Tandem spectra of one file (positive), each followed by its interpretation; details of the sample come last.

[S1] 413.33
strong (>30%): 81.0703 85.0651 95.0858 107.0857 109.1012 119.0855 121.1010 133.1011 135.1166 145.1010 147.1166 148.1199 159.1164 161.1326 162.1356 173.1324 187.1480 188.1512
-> Small ions: 173.1324 C13H17+, 161.1326 C12H17+, 159.1164 C12H15+, 147.1166 C11H15+, 145.1010 C11H13+, 133.1011 C10H13+, 119.0855 C9H11+, 109.1012 C8H13+, 107.0857 C8H11+, 95.0858 C7H11+, 85.0651 C5H9O+, 81.0703 C6H9+. Elutes at 6.1 min.

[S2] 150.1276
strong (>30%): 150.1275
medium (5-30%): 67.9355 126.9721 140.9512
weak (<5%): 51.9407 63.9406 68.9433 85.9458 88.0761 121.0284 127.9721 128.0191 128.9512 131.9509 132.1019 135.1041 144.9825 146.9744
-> Unknown. Elutes at 6.1 min.

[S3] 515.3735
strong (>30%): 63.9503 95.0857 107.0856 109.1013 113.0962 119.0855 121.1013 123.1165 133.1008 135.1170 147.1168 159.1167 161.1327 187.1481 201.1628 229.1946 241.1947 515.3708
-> Small ions: 161.1327 C12H17+, 159.1167 C12H15+, 147.1168 C11H15+, 133.1008 C10H13+, 123.1165 C9H15+, 119.0855 C9H11+, 113.0962 C7H13O+, 109.1013 C8H13+, 107.0856 C8H11+, 95.0857 C7H11+. Elutes at 6.1 min.

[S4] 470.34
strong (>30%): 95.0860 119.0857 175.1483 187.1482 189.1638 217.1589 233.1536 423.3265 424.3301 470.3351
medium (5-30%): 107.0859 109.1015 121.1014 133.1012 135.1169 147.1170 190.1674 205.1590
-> Small ions: 147.1170 C11H15+, 133.1012 C10H13+, 119.0857 C9H11+, 109.1015 C8H13+, 107.0859 C8H11+, 95.0860 C7H11+. Elutes at 6.1 min.

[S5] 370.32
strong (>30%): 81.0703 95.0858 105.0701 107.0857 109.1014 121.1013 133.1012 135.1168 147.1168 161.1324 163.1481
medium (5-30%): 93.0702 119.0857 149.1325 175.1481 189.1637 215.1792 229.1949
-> Small ions: 163.1481 C12H19+, 161.1324 C12H17+, 149.1325 C11H17+, 147.1168 C11H15+, 133.1012 C10H13+, 119.0857 C9H11+, 109.1014 C8H13+, 107.0857 C8H11+, 105.0701 C8H9+, 95.0858 C7H11+, 93.0702 C7H9+, 81.0703 C6H9+. Elutes at 6.1 min.

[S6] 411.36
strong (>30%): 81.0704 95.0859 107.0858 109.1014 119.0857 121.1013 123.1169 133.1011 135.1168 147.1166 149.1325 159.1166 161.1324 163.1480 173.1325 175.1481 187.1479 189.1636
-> Small ions: 173.1325 C13H17+, 163.1480 C12H19+, 161.1324 C12H17+, 159.1166 C12H15+, 149.1325 C11H17+, 147.1166 C11H15+, 133.1011 C10H13+, 123.1169 C9H15+, 119.0857 C9H11+, 109.1014 C8H13+, 107.0858 C8H11+, 95.0859 C7H11+, 81.0704 C6H9+. Elutes at 6.1 min.

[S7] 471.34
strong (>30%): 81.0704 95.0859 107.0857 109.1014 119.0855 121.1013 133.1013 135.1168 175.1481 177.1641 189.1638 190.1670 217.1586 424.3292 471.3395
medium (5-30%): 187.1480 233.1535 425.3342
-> Small ions: 133.1013 C10H13+, 119.0855 C9H11+, 109.1014 C8H13+, 107.0857 C8H11+, 95.0859 C7H11+, 81.0704 C6H9+. Elutes at 6.1 min.

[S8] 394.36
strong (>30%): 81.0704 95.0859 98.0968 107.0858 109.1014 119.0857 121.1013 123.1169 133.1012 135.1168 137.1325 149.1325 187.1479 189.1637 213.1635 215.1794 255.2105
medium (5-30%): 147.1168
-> Small ions: 149.1325 C11H17+, 147.1168 C11H15+, 137.1325 C10H17+, 133.1012 C10H13+, 123.1169 C9H15+, 119.0857 C9H11+, 109.1014 C8H13+, 107.0858 C8H11+, 98.0968 C6H12N+, 95.0859 C7H11+, 81.0704 C6H9+. Elutes at 6.2 min.

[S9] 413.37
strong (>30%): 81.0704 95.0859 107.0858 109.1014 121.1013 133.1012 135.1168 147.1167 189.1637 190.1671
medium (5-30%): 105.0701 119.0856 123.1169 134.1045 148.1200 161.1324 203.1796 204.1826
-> Small ions: 161.1324 C12H17+, 147.1167 C11H15+, 133.1012 C10H13+, 123.1169 C9H15+, 119.0856 C9H11+, 109.1014 C8H13+, 107.0858 C8H11+, 105.0701 C8H9+, 95.0859 C7H11+, 81.0704 C6H9+. Elutes at 6.2 min.

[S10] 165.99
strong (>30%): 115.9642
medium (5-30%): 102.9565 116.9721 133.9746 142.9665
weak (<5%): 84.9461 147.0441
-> Likely inorganic or metal-containing ion. Elutes at 6.2 min.

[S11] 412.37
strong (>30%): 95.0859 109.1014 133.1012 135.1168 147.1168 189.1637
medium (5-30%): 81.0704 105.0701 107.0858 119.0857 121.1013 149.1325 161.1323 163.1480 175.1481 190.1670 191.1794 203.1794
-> Small ions: 163.1480 C12H19+, 161.1323 C12H17+, 149.1325 C11H17+, 147.1168 C11H15+, 133.1012 C10H13+, 119.0857 C9H11+, 109.1014 C8H13+, 107.0858 C8H11+, 105.0701 C8H9+, 95.0859 C7H11+, 81.0704 C6H9+. Elutes at 6.2 min.

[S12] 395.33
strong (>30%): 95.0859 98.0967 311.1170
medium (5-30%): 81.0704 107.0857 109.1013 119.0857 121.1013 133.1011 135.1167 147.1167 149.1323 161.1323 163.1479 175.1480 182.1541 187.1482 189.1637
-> Small ions: 163.1479 C12H19+, 161.1323 C12H17+, 149.1323 C11H17+, 147.1167 C11H15+, 133.1011 C10H13+, 119.0857 C9H11+, 109.1013 C8H13+, 107.0857 C8H11+, 98.0967 C6H12N+, 95.0859 C7H11+, 81.0704 C6H9+. Elutes at 6.3 min.

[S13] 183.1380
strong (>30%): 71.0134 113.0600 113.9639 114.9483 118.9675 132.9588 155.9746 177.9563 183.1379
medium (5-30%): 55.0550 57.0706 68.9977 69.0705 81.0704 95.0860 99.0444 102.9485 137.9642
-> Small ions: 113.0600 C6H9O2+, 99.0444 C5H7O2+, 95.0860 C7H11+, 81.0704 C6H9+, 71.0134 C3H3O2+, 69.0705 C5H9+. Elutes at 6.3 min.

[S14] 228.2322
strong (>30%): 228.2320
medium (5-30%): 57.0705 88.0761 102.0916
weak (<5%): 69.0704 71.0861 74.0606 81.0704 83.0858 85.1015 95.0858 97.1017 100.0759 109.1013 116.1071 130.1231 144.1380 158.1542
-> Small ions: 130.1231 C7H16NO+, 116.1071 C6H14NO+, 102.0916 C5H12NO+, 100.0759 C5H10NO+, 97.1017 C7H13+, 88.0761 C4H10NO+, 85.1015 C6H13+, 83.0858 C6H11+, 74.0606 C3H8NO+, 71.0861 C5H11+, 69.0704 C5H9+. Elutes at 6.3 min.

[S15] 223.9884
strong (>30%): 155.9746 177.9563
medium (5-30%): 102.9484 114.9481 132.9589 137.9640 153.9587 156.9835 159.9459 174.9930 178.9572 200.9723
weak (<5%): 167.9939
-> Likely inorganic or metal-containing ion. Elutes at 6.3 min.

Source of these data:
Species: Euphorbiaceae
Mass spectrometer: Q-Exactive Plus
Preparation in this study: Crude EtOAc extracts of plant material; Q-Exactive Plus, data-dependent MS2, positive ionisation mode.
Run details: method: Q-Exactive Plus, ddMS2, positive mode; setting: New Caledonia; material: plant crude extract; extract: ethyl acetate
Title: New Caledonian Euphorbiaceae part1
Keywords: euphorbiaceae, new-caledonia
